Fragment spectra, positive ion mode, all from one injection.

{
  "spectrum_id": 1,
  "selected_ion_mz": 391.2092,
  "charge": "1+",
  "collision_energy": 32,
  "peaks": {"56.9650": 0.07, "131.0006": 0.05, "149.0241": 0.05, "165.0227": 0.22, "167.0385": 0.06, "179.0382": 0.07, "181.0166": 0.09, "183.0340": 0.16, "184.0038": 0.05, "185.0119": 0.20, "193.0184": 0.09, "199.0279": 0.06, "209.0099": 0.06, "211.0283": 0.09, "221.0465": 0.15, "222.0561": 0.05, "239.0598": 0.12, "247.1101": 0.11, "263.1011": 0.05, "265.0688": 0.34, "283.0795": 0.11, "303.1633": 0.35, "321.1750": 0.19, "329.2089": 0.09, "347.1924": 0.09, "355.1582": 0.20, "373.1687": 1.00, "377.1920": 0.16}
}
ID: Ion formula probably C20H32NaO6+. A better scan would help confirm this. Much of the strong signal is not assigned to this ion. The spectrum may be mixed. Elutes at 734 s.

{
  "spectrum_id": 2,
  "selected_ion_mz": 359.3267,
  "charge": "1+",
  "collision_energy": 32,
  "peaks": {"57.0701": 0.01, "95.0855": 0.01, "109.1011": 0.01, "120.1024": 0.03, "183.1754": 0.03, "240.2322": [1.00, "C15H30NO+"], "341.2266": 0.02, "359.3272": [0.15, "C20H43N2O3+ (precursor)"]}
}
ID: [M]+ of C20H43N2O3; probably CCCCCCCCCCCC(=O)NCCC[N+](C)(C)CC(O)CO or a near isomer. Class: Fatty Acyls. Elutes at 735 s.
Ranked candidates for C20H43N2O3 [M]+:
- CCCCCCCCCCCC(=O)NCCC[N+](C)(C)CC(O)CO (0.73)
- none of these (0.27)

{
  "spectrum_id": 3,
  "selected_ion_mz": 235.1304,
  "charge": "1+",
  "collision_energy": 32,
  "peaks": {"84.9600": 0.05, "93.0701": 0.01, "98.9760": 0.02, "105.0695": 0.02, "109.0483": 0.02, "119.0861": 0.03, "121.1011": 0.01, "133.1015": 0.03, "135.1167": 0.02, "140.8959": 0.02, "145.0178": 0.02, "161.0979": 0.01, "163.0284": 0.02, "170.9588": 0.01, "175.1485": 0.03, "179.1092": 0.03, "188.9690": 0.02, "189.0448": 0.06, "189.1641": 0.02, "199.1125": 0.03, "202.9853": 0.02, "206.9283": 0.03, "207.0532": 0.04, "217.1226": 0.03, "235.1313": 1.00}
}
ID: Composition C12H20NaO3+; not identified further. This ion alone may not settle the call. Elutes at 735 s.

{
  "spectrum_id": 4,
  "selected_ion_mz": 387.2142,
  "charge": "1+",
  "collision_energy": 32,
  "peaks": {"67.0547": [0.04, "C5H7+"], "81.0699": [0.05, "C6H9+"], "85.1013": [0.05, "C6H13+"], "93.0702": [0.05, "C7H9+"], "95.0855": [0.09, "C7H11+"], "97.1019": [0.04, "C7H13+"], "107.0850": [0.03, "C8H11+"], "109.1005": [0.04, "C8H13+"], "113.0971": [0.06, "C7H13O+"], "121.0607": 0.03, "121.1014": [0.07, "C9H13+"], "139.1115": [0.06, "C9H15O+"], "141.1276": [0.04, "C9H17O+"], "165.1295": 0.04, "172.9923": 0.03, "205.9997": 0.04, "223.0071": 0.06, "259.1544": [0.04, "C13H23O5+"], "268.2949": 0.03, "277.2172": [0.18, "C18H29O2+"], "285.1465": [0.09, "C16H22NaO3+"], "295.2298": 0.11, "302.8127": 0.03, "351.1885": 0.03, "355.1873": [0.49, "C20H28NaO4+ (CH4O lost)"], "369.2062": 0.07, "373.1698": 0.07, "387.2155": [1.00, "C21H32NaO5+ (precursor)"]}
}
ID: Ion C21H32NaO5+, likely [M+Na]+ of C21H32O5; structure open. Elutes at 735 s.

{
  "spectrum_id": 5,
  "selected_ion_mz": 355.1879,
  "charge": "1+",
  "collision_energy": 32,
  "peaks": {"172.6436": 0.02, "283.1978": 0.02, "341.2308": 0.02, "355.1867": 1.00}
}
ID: Composition C20H28NaO4+; not identified further. A better scan would help confirm this. Elutes at 737 s.

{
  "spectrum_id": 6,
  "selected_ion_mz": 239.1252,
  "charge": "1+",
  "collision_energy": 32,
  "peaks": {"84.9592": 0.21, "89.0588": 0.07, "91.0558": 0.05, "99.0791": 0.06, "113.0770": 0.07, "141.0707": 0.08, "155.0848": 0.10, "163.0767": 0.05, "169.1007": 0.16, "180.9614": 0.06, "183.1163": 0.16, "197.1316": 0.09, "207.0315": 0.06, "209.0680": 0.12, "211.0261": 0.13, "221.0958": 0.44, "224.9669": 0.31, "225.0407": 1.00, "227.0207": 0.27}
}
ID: Reads as siloxane background ion. A better scan would help confirm this. The spectrum may be mixed. Elutes at 737 s.

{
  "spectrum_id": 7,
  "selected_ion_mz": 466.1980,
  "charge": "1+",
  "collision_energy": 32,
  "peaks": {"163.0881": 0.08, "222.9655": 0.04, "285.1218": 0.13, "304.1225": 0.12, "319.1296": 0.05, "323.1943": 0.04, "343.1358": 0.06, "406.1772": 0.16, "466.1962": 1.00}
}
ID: Ion formula probably C25H28N3O6+. A better scan would help confirm this. Elutes at 737 s.

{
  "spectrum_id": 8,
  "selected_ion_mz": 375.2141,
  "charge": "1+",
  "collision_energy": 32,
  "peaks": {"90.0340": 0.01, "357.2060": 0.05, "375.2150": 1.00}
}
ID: Composition C20H32NaO5+; not identified further. A better scan would help confirm this. Elutes at 738 s.

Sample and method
Mass spectrometer: Thermo Q Exactive HF-X Orbitrap
Preparation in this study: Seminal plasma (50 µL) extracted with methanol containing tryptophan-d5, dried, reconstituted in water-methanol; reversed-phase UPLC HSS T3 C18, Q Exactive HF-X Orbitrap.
Run type: pooled QC
Run details: chromatography: Reversed phase; Acquity UPLC HSS T3 C18 (100 x 2.1mm, 1.8um); material: Seminal plasma
Data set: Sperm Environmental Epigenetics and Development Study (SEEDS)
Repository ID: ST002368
